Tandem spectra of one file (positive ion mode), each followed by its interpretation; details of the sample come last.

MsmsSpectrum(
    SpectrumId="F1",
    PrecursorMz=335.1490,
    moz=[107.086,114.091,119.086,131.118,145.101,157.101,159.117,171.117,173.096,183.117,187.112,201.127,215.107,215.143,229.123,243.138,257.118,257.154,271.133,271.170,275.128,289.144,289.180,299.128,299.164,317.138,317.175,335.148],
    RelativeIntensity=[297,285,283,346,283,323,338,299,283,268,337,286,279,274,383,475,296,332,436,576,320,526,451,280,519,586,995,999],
    ion=["C8H11+","","C9H11+","","C11H13+ loss of C7H10O6","C12H13+ loss of C6H10O6","C12H15+ loss of C6H8O6","C13H15+ loss of C5H8O6","C12H13O+ loss of C6H10O5","C14H15+ loss of C4H8O6","C13H15O+ loss of C5H8O5","C14H17O+ loss of C4H6O5","C14H15O2+ loss of C4H8O4","C15H19O+ loss of C3H4O5","C15H17O2+ loss of C3H6O4","C16H19O2+ loss of C2H4O4","C16H17O3+ loss of C2H6O3","C17H21O2+ loss of CH2O4","C17H19O3+ loss of CH2O2 + H2O","","C16H19O4+ loss of C2H4O2","C17H21O4+ loss of CH2O2","","C18H19O4+ loss of 2 H2O","","C18H21O5+ loss of H2O","","C18H23O6+ (precursor)"]
)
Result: Likely formula C18H22O6 ([M+H]+, ion C18H23O6+). Retention time: 6.8 min.

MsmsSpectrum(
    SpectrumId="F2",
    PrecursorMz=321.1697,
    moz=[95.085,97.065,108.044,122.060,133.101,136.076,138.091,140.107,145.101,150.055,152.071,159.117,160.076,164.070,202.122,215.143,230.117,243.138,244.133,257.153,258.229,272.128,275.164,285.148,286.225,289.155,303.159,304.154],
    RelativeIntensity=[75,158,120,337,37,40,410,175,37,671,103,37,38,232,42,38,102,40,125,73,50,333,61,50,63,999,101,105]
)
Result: Reads as calcium adduct ion (CaC12H29N2O5+). Retention time: 6.8 min.

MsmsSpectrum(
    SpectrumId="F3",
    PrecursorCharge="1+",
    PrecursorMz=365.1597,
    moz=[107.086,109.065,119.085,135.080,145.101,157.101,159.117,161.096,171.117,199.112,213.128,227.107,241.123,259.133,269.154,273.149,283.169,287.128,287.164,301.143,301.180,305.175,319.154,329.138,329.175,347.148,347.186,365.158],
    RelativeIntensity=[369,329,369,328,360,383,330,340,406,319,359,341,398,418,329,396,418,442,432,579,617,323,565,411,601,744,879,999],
    ion=["C8H11+","C7H9O+","C9H11+","C9H11O+","C11H13+","C12H13+","C12H15+","C11H13O+","C13H15+ loss of C6H10O7","C14H15O+ loss of C5H10O6","C15H17O+ loss of C4H8O6","C15H15O2+ loss of C4H10O5","C16H17O2+ loss of C3H8O5","C16H19O3+ loss of C3H6O4","C18H21O2+ loss of CH4O5","C17H21O3+ loss of C2H4O4","","C17H19O4+ loss of C2H6O3","C18H23O3+ loss of CH2O4","C18H21O4+ loss of CH2O2 + H2O","","","C18H23O5+ loss of CH2O2","C19H21O5+ loss of 2 H2O","","C19H23O6+ loss of H2O","","C19H25O7+ (precursor)"]
)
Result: Likely formula C19H24O7 ([M+H]+, ion C19H25O7+). Retention time: 6.8 min.

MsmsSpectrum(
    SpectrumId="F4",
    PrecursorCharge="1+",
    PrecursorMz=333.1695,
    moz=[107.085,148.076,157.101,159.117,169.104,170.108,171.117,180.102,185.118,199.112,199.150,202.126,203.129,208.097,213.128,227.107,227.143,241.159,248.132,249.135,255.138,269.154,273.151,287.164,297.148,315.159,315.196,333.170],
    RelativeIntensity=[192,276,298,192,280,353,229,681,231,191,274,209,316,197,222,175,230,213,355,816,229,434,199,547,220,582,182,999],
    ion=["C8H11+","","C12H13+ loss of C7H12O5","C12H15+ loss of C7H10O5","","","C13H15+ loss of C6H10O5","","C10H17O3+ loss of C9H8O2","C14H15O+ loss of C5H10O4","","","","","C15H17O+ loss of C4H8O4","C15H15O2+ loss of C4H10O3","C16H19O+ loss of C3H6O4","C17H21O+ loss of C2H4O4","","","C17H19O2+ loss of C2H6O3","C18H21O2+ loss of CH2O2 + H2O","","C18H23O3+ loss of CH2O2","C19H21O3+ loss of 2 H2O","C19H23O4+ loss of H2O","","C19H25O5+ (precursor)"]
)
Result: Composition C19H25O5+; not identified further. Retention time: 6.8 min.

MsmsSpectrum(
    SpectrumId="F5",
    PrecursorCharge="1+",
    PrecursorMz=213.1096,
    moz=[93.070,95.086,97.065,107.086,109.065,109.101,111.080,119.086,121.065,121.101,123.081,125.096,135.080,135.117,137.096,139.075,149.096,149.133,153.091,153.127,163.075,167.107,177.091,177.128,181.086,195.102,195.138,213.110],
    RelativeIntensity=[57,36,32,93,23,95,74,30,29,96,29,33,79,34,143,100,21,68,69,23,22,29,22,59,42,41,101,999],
    ion=["C7H9+ loss of C2H9NaO4","C7H11+ loss of C2H7NaO4","C6H9O+ loss of C3H9NaO3","C8H11+ loss of CH7NaO4","C7H9O+ loss of C2H9NaO3","C8H13+ loss of CH5NaO4","C7H11O+ loss of C2H7NaO3","C9H11+ loss of H7NaO4","C8H9O+ loss of CH9NaO3","C9H13+ loss of H5NaO4","C8H11O+ loss of CH7NaO3","C8H13O+ loss of CH5NaO3","C9H11O+ loss of H7NaO3","","C9H13O+ loss of H5NaO3","C8H11O2+ loss of CH7NaO2","","","C9H13O2+ loss of H5NaO2","","","","","","","","","C9H18NaO4+ (precursor)"]
)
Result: Best ion formula, uncertain: C9H18NaO4+. Retention time: 6.9 min.

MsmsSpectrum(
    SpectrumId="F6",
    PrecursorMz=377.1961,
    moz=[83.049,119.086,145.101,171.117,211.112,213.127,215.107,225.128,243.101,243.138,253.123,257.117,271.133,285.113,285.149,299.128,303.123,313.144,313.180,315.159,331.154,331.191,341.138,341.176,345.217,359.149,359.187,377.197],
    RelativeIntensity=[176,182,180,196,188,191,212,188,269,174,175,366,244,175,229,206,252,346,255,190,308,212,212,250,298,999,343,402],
    ion=["C5H7O+","C9H11+","C11H13+","C13H15+","C15H15O+ loss of C6H14O5","C15H17O+ loss of C6H12O5","C14H15O2+ loss of C7H14O4","C16H17O+ loss of C5H12O5","C15H15O3+ loss of C6H14O3","C16H19O2+ loss of C5H10O4","","C16H17O3+ loss of C5H12O3","C17H19O3+ loss of C4H10O3","","C18H21O3+ loss of C3H8O3","C18H19O4+ loss of C3H10O2","C17H19O5+ loss of C4H10O","C19H21O4+ loss of C2H8O2","C20H25O3+ loss of CH2O2 + H2O","C19H23O4+ loss of C2H6O2","C19H23O5+ loss of C2H6O","C20H27O4+ loss of CH2O2","","C21H25O4+ loss of 2 H2O","","","","C21H29O6+ (precursor)"]
)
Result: Likely formula C21H28O6 ([M+H]+, ion C21H29O6+). Retention time: 6.9 min.

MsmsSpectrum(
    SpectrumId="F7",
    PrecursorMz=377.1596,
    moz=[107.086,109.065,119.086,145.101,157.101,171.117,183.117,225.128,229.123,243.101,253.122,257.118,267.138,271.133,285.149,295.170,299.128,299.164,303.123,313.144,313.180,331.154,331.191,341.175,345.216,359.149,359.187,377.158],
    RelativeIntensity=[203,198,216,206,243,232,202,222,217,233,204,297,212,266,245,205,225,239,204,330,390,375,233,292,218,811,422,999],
    ion=["C8H11+","C7H9O+","C9H11+","C11H13+","C12H13+","C13H15+","C14H15+ loss of C6H10O7","C16H17O+ loss of C4H8O6","C15H17O2+ loss of C5H8O5","C15H15O3+ loss of C5H10O4","C17H17O2+ loss of C3H8O5","C16H17O3+ loss of C4H8O4","C18H19O2+ loss of C2H6O5","C17H19O3+ loss of C3H6O4","C18H21O3+ loss of C2H4O4","","C18H19O4+ loss of C2H6O3","C19H23O3+ loss of CH2O4","C17H19O5+ loss of C3H6O2","C19H21O4+ loss of CH2O2 + H2O","","C19H23O5+ loss of CH2O2","","","","C20H23O6+ loss of H2O","","C20H25O7+ (precursor)"]
)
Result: Likely formula C20H24O7 ([M+H]+, ion C20H25O7+). Retention time: 6.9 min.

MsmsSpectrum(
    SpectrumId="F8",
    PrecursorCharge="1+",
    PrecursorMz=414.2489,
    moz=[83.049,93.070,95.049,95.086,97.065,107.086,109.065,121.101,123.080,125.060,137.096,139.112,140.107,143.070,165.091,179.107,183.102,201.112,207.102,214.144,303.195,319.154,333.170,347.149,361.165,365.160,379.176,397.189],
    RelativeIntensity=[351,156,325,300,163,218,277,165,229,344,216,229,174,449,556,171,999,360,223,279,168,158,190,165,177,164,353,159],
    ion=["C5H7O+","C7H9+","C6H7O+","C7H11+","C6H9O+","C8H11+","C7H9O+","C9H13+","C8H11O+","C7H9O2+","C9H13O+","C9H15O+","C8H14NO+","C7H11O3+","C10H13O2+","C11H15O2+","C10H15O3+","C10H17O4+","C12H15O3+","C11H20NO3+","C19H27O3+ loss of C2H9NO4","C18H23O5+ loss of C3H13NO2","C19H25O5+ loss of C2H11NO2","","","","",""]
)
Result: Likely formula C21H35NO7 ([M+H]+, ion C21H36NO7+). Retention time: 7.0 min.

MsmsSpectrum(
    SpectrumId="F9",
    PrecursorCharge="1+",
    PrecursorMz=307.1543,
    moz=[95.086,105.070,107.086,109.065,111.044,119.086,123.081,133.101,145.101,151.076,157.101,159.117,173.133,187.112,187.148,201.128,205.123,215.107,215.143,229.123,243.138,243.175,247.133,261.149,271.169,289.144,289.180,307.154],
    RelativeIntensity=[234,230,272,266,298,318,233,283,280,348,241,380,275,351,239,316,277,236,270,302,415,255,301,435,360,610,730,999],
    ion=["C7H11+","C8H9+","C8H11+","C7H9O+ loss of C10H14O4","C6H7O2+ loss of C11H16O3","C9H11+ loss of C8H12O5","C8H11O+ loss of C9H12O4","C10H13+ loss of C7H10O5","C11H13+ loss of C6H10O5","C9H11O2+ loss of C8H12O3","C12H13+ loss of C5H10O5","C12H15+ loss of C5H8O5","C13H17+ loss of C4H6O5","C13H15O+ loss of C4H8O4","C14H19+ loss of C3H4O5","C14H17O+ loss of C3H6O4","C13H17O2+ loss of C4H6O3","C14H15O2+ loss of C3H8O3","C15H19O+ loss of C2H4O4","C15H17O2+ loss of C2H6O3","C16H19O2+ loss of CH2O2 + H2O","","C15H19O3+ loss of C2H4O2","C16H21O3+ loss of CH2O2","","C17H21O4+ loss of H2O","","C17H23O5+ (precursor)"]
)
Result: Likely formula C17H22O5 ([M+H]+, ion C17H23O5+). Retention time: 7.0 min.

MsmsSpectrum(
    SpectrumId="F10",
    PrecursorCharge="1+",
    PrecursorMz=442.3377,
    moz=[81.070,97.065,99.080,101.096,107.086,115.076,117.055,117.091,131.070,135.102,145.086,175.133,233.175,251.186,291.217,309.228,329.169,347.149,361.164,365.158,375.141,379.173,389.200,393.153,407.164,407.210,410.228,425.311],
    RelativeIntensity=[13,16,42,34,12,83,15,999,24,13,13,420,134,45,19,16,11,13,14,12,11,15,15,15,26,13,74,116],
    ion=["","","C6H11O+","","","C6H11O2+","","C6H13O2+","","","","C9H19O3+","C12H25O4+","C12H27O5+ loss of C9H21NO3","","","","","","","","","","","","","","C21H45O8+ loss of NH3"]
)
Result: Tentatively PPG (7), CC(O)COC(C)COC(C)COC(C)COC(C)COC(C)COC(C)CO (C21H44O8, [M+NH4]+). Class: Organooxygen compounds. Retention time: 7.0 min.
Ranked candidates for C21H44O8 [M+NH4]+: PPG (7), CC(O)COC(C)COC(C)COC(C)COC(C)COC(C)COC(C)CO (66%); CC(O)COCC(C)OCC(C)OCC(C)OCC(C)OCC(C)OCC(C)O (4%); something else (30%)

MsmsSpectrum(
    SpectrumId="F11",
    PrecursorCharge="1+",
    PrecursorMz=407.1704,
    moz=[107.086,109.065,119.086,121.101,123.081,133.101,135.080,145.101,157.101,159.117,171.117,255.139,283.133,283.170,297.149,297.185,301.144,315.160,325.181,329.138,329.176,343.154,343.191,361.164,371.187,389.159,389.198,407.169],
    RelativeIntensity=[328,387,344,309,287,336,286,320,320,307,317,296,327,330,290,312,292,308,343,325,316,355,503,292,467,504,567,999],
    ion=["C8H11+","C7H9O+","C9H11+","C9H13+","C8H11O+","C10H13+","C9H11O+","C11H13+","C12H13+","C12H15+","C13H15+","C17H19O2+ loss of C4H8O6","C18H19O3+ loss of C3H8O5","C19H23O2+ loss of C2H4O6","C19H21O3+ loss of C2H6O5","","C18H21O4+ loss of C3H6O4","C19H23O4+ loss of C2H4O4","","C19H21O5+ loss of C2H6O3","","C20H23O5+ loss of CH2O2 + H2O","","C20H25O6+ loss of CH2O2","","C21H25O7+ loss of H2O","","C21H27O8+ (precursor)"]
)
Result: Best ion formula, uncertain: C21H27O8+. Retention time: 7.0 min.

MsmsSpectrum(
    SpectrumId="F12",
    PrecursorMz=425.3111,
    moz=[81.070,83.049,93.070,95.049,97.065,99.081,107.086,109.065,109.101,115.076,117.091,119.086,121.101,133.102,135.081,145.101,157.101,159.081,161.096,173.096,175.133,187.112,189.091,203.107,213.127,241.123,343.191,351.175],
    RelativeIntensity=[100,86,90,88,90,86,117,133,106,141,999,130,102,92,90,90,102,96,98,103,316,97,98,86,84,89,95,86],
    ion=["C6H9+","C5H7O+","C7H9+","C6H7O+","C6H9O+","C6H11O+","C8H11+","C7H9O+","C8H13+","C6H11O2+","C6H13O2+","C9H11+","C9H13+","C10H13+","C9H11O+","C11H13+","C12H13+","C11H11O+","C11H13O+","C12H13O+","C9H19O3+","C13H15O+","C12H13O2+","C13H15O2+","C15H17O+","","",""]
)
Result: Likely PPG (7), CC(O)COC(C)COC(C)COC(C)COC(C)COC(C)COC(C)CO or a close isomer (C21H44O8, [M+H]+). Class: Organooxygen compounds. Retention time: 7.1 min.
Ranked candidates for C21H44O8 [M+H]+: PPG (7), CC(O)COC(C)COC(C)COC(C)COC(C)COC(C)COC(C)CO (28%); CC(O)COCC(C)OCC(C)OCC(C)OCC(C)OCC(C)OCC(C)O (5%); OCCCOCCCOCCCOCCCOCCCOCCCOCCCO (4%); something else (63%)

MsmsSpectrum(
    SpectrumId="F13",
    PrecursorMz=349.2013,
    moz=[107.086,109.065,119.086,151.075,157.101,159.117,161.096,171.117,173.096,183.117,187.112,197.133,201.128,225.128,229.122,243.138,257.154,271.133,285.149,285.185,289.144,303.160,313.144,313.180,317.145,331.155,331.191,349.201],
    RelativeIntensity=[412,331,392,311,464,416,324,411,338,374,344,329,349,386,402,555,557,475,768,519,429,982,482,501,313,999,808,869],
    ion=["C8H11+","C7H9O+","C9H11+","C9H11O2+ loss of C11H18O3","C12H13+ loss of C8H16O5","C12H15+ loss of C8H14O5","C11H13O+ loss of C9H16O4","C13H15+ loss of C7H14O5","C12H13O+ loss of C8H16O4","C14H15+ loss of C6H14O5","C13H15O+ loss of C7H14O4","C15H17+ loss of C5H12O5","C14H17O+ loss of C6H12O4","","C15H17O2+ loss of C5H12O3","C16H19O2+ loss of C4H10O3","C17H21O2+ loss of C3H8O3","C17H19O3+ loss of C3H10O2","C18H21O3+ loss of C2H8O2","C19H25O2+ loss of CH2O2 + H2O","C17H21O4+ loss of C3H8O","C18H23O4+ loss of C2H6O","","C20H25O3+ loss of 2 H2O","","","C20H27O4+ loss of H2O","C20H29O5+ (precursor)"]
)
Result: Likely formula C20H28O5 ([M+H]+, ion C20H29O5+). Retention time: 7.1 min.

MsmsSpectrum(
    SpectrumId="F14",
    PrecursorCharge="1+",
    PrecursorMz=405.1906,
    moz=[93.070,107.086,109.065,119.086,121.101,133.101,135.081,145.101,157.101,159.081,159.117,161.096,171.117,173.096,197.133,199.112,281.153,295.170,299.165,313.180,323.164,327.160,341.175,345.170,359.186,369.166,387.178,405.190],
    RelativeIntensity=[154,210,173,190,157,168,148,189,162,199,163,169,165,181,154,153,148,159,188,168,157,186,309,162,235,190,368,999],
    ion=["C7H9+","C8H11+","C7H9O+","C9H11+","C9H13+","C10H13+","C9H11O+","C11H13+","C12H13+","C11H11O+","C12H15+","C11H13O+","C13H15+","C12H13O+","C15H17+","C14H15O+","C19H21O2+ loss of C3H8O5","C20H23O2+ loss of C2H6O5","C19H23O3+ loss of C3H6O4","C20H25O3+ loss of C2H4O4","C21H23O3+ loss of CH6O4","C20H23O4+ loss of C2H6O3","C21H25O4+ loss of CH2O2 + H2O","C20H25O5+ loss of C2H4O2","C21H27O5+ loss of CH2O2","","","C22H29O7+ (precursor)"]
)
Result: Likely formula C22H28O7 ([M+H]+, ion C22H29O7+). Retention time: 7.3 min.

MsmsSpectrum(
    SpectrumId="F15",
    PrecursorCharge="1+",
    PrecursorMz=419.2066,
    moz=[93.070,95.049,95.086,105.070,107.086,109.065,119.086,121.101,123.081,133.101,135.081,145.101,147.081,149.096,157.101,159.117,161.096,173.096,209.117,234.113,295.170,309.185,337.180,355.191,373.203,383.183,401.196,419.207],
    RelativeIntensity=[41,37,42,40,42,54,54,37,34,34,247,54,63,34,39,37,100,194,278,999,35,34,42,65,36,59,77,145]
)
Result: Best ion formula, uncertain: C23H31O7+. Retention time: 7.4 min.

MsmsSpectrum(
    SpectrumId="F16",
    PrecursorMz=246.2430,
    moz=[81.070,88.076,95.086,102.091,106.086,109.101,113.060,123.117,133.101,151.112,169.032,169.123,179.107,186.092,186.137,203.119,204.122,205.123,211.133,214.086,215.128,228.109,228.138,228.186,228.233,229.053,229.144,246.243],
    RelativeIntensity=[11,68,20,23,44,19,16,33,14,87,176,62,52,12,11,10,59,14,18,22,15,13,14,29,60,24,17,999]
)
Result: Composition C14H32NO2+; not identified further. Retention time: 7.4 min.

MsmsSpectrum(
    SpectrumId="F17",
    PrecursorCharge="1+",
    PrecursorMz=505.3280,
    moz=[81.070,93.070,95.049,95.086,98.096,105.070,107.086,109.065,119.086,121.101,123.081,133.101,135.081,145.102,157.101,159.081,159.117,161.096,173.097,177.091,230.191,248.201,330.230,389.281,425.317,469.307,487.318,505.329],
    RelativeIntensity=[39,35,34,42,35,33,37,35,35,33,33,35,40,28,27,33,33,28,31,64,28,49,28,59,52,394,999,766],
    ion=["","","","C7H11+","","","","","","","","","C9H11O+","","","","","","","C11H13O2+","","C16H26NO+","","C23H37N2O3+ loss of C5H8O3","C27H41N2O2+ loss of CH4O4","C28H41N2O4+ loss of 2 H2O","C28H43N2O5+ loss of H2O","C28H45N2O6+ (precursor)"]
)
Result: Likely formula C28H44N2O6 ([M+H]+, ion C28H45N2O6+). Retention time: 7.4 min.

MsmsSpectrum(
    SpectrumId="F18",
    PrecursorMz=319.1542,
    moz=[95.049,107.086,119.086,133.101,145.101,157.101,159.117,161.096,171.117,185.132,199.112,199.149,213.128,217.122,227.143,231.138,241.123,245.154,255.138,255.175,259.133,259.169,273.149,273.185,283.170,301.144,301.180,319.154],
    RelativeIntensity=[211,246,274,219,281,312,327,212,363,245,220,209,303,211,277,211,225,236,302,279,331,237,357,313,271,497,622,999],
    ion=["C6H7O+","C8H11+","C9H11+","C10H13+ loss of C8H10O5","C11H13+ loss of C7H10O5","C12H13+ loss of C6H10O5","C12H15+ loss of C6H8O5","C11H13O+ loss of C7H10O4","C13H15+ loss of C5H8O5","C14H17+ loss of C4H6O5","C14H15O+ loss of C4H8O4","C15H19+ loss of C3H4O5","C15H17O+ loss of C3H6O4","C14H17O2+ loss of C4H6O3","C16H19O+ loss of C2H4O4","C15H19O2+ loss of C3H4O3","C16H17O2+ loss of C2H6O3","C16H21O2+ loss of C2H2O3","C17H19O2+ loss of CH2O2 + H2O","","C16H19O3+ loss of C2H4O2","","C17H21O3+ loss of CH2O2","","","C18H21O4+ loss of H2O","","C18H23O5+ (precursor)"]
)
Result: Composition C18H23O5+; not identified further. Retention time: 7.5 min.

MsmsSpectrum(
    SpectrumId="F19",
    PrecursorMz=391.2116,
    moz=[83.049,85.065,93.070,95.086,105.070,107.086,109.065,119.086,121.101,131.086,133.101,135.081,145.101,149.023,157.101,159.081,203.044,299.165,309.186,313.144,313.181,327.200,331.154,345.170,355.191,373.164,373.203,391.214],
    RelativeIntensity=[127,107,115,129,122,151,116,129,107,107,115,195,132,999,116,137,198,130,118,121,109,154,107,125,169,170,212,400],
    ion=["C5H7O+","C5H9O+","C7H9+","C7H11+","C8H9+","C8H11+","C7H9O+","C9H11+","C9H13+","C10H11+","C10H13+","C9H11O+","C11H13+","C8H5O3+","C12H13+","C11H11O+","","C19H23O3+ loss of C3H8O3","C21H25O2+ loss of CH6O4","C19H21O4+ loss of C3H10O2","C20H25O3+ loss of C2H6O3","","C19H23O5+ loss of C3H8O","C20H25O5+ loss of C2H6O","C22H27O4+ loss of 2 H2O","","","C22H31O6+ (precursor)"]
)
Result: Likely formula C22H30O6 ([M+H]+, ion C22H31O6+). Retention time: 7.5 min.
Ranked candidates for C22H30O6 [M+H]+: Picrasin D, COC1=CC(C)C2CC3OC(=O)CC4C(C)C5OCOC5C(C2(C)C1=O)C34C (8%); CCOC1OC(=O)C23CCC(C)C(C)(CCC4=CC(=O)OC4)C2CCC2OC213 (6%); C=C1C(=O)C23CC1CCC2C12C(O)OC(OCC)C1C(C)(C)CCC2OC3=O (4%); something else (82%)

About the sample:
Source given for the study: environmental samples
MS platform: Q Exactive
Material: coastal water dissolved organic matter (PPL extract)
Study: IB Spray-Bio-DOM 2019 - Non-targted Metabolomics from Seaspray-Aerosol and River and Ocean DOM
